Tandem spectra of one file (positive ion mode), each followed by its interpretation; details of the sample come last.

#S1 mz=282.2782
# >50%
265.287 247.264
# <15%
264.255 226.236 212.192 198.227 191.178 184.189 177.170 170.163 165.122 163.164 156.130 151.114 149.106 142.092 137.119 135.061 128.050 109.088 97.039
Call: Tentative composition C18H36NO+. Some main peaks are unassigned, so the spectrum may be mixed. Retention 64.0 min.

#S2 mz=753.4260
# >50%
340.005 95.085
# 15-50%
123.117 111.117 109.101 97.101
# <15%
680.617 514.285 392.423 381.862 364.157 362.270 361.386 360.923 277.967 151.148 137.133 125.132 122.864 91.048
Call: Fragments with one fitting formula: 137.133 C10H17+, 125.132 C9H17+, 123.117 C9H15+, 111.117 C8H15+, 109.101 C8H13+, 97.101 C7H13+, 95.085 C7H11+. No confident formula. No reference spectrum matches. Retention 64.2 min.

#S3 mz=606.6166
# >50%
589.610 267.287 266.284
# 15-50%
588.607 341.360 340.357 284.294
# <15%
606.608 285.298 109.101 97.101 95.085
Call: Losses from the precursor: H2O to 588.607. Main product ions: 588.607 C40H78NO+, 340.357 C22H46NO+, 284.294 C18H38NO+, 266.284 C18H36N+. C40H80NO2+; most likely C40H79NO2 as [M+H]+. No structure assigned. Confidence 0.89. Retention 64.3 min.
Possible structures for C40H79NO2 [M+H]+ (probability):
  N-[(E,2S,3R)-3-hydroxyoctadec-4-en-2-yl]docosanamide, CCCCCCCCCCCCCC=CC(O)C(C)NC(=O)CCCCCCCCCCCCCCCCCCCCC (30%)
  other (70%)

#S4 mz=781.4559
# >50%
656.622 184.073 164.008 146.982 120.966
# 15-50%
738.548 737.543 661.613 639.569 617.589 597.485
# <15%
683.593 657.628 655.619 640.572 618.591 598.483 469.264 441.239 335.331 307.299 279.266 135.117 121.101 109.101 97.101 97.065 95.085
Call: Fragments with one fitting formula: 135.117 C10H15+, 121.101 C9H13+, 109.101 C8H13+, 97.101 C7H13+, 97.065 C6H9O+, 95.085 C7H11+. No confident formula. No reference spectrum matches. Retention 64.4 min.

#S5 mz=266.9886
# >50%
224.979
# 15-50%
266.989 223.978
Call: Likely inorganic or metal-containing ion. Confidence 0.80. Retention 64.6 min.

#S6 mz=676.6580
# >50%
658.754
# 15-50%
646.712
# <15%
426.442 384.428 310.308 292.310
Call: Likely inorganic or metal-containing ion. A better scan would help confirm this. Confidence 0.78. Retention 64.7 min.

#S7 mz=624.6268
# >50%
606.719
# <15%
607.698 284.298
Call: Tentative composition C40H82NO3+. A better scan would help confirm this. Some main peaks are unassigned, so the spectrum may be mixed. Retention 64.7 min.

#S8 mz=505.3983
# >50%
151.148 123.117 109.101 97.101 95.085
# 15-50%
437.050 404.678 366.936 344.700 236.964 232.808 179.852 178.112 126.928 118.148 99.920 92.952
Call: Peaks explained: 109.101 C8H13+, 97.101 C7H13+. Tentative composition C30H53N2O4+. Retention 64.8 min.

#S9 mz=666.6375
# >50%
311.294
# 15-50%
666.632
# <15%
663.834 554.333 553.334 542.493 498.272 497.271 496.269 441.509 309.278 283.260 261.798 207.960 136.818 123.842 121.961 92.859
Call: Tentative composition C42H84NO4+. Confidence 0.66. Retention 64.8 min.
Possible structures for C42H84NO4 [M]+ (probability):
  dimethylbis[2-(octadecanoyloxy)ethyl]azanium, CCCCCCCCCCCCCCCCCC(=O)OCC[N+](C)(C)CCOC(=O)CCCCCCCCCCCCCCCCC (36%)
  other (64%)

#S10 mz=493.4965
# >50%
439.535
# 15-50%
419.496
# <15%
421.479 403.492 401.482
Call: Tentative composition C33H65O2+. A better scan would help confirm this. Some main peaks are unassigned, so the spectrum may be mixed. Retention 65.0 min.

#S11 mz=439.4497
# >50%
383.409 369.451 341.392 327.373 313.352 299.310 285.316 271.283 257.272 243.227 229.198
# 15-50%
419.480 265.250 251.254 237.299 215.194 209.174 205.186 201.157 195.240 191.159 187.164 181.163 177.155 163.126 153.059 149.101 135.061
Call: Ion formula C29H59O2+; adduct and structure open. A better scan would help confirm this. Some main peaks are unassigned, so the spectrum may be mixed. Retention 65.0 min.

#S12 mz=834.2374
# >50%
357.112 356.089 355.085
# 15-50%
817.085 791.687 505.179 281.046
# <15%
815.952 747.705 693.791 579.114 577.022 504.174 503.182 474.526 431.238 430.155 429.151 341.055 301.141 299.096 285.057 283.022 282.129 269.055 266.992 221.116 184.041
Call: Likely siloxane background ion. A better scan would help confirm this. Confidence 0.93. Retention 65.3 min.

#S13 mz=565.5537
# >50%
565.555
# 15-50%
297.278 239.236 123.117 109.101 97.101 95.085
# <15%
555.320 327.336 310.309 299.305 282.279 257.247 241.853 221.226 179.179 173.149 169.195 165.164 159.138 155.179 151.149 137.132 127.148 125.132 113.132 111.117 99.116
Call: Tentative composition C37H73O3+. This ion alone may not settle the call. Confidence 0.65. Retention 65.4 min.

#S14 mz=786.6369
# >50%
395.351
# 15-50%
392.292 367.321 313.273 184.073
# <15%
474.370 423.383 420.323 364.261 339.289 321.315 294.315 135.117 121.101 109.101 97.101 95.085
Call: Fragment formulas: 395.351 C25H47O3+, 392.292 C20H43NO4P+, 367.321 C23H43O3+, 184.073 C5H15NO4P+. A weak lead: PE O-40:2, C45H88NO7P, [M+H]+. Confidence 0.55. Retention 65.4 min.

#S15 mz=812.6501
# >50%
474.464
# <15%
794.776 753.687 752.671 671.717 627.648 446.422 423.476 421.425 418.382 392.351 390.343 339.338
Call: Ion formula C47H91NO7P+; adduct and structure open. A better scan would help confirm this. Retention 65.5 min.

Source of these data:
Source: Homo sapiens
Acquired on: LTQ Orbitrap Velos
Preparation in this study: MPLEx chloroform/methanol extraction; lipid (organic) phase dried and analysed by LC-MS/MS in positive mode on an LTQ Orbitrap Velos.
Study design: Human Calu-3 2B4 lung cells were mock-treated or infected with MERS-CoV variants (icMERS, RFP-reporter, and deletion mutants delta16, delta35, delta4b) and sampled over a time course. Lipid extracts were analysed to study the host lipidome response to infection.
Sample: method: lipidomics, positive mode; material: Calu-3 2B4 cells; treatment: MERS-CoV expressing RFP infection; time: 7 hours
Study: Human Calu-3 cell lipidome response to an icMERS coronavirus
Tags: omics, lipidomics, MERS-CoV, CoronaMassKB
